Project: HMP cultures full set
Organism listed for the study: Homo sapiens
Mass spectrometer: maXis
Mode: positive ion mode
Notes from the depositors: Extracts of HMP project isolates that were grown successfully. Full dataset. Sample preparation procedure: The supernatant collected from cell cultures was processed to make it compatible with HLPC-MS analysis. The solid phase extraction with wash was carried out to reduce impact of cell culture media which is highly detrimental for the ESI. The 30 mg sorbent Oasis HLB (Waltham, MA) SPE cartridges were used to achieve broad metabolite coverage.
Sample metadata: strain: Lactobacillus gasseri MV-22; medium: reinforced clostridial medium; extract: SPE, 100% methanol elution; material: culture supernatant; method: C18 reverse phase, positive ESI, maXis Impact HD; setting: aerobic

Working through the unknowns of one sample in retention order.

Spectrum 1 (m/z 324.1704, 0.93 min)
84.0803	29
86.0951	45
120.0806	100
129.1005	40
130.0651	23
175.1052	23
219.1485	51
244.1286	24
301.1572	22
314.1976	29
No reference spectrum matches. Tentative formulas, best first: C19H22N3O2+ (score 0.73, explains 69%). If right, neutral C19H21N3O2, [M+H]+. If C19H22N3O2+: fragments: 219.1485 C13H19N2O+, 130.0651 C9H8N+, 86.0951 C5H12N+, 84.0803 C5H10N+.

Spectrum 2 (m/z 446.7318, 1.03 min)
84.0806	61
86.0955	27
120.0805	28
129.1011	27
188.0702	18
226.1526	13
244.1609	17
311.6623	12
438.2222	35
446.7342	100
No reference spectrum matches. No formula scored well. Fragments with one fitting formula: 86.0955 C5H12N+, 84.0806 C5H10N+. Possible markers: 86.0955 (leucine or isoleucine immonium), 84.0806 (lysine or pipecolate immonium).

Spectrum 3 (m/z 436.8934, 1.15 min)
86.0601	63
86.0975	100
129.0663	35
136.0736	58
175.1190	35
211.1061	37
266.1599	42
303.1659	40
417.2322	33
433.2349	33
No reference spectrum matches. No formula scored well. Fragments with one fitting formula: 86.0601 C4H8NO+.

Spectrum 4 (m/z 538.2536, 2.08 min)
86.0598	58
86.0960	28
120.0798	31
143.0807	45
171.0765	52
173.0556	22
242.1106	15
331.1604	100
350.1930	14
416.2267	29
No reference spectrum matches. No formula scored well. Fragments with one fitting formula: 86.0960 C5H12N+, 86.0598 C4H8NO+. Possible markers: 86.0960 (leucine or isoleucine immonium).

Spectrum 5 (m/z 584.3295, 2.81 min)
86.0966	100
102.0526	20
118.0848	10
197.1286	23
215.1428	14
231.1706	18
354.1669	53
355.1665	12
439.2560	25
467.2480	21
Likely formula C27H45N5O9 ([M+H]+, ion C27H46N5O9+).
Annotated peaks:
467.2480 C22H35N4O7+
354.1669 C16H24N3O6+
231.1706 C11H23N2O3+
215.1428 C15H19O+
197.1286 C10H17N2O2+
86.0966 C5H12N+

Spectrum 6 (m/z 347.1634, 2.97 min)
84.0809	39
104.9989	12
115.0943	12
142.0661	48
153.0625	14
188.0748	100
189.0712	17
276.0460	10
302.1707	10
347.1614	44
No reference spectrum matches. No formula scored well. Fragments with one fitting formula: 84.0809 C5H10N+. Possible markers: 84.0809 (lysine or pipecolate immonium).

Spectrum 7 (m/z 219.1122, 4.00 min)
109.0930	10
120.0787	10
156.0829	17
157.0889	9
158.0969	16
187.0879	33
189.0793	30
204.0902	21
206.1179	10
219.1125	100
Likely formula C12H14N2O2 ([M+H]+, ion C12H15N2O2+).
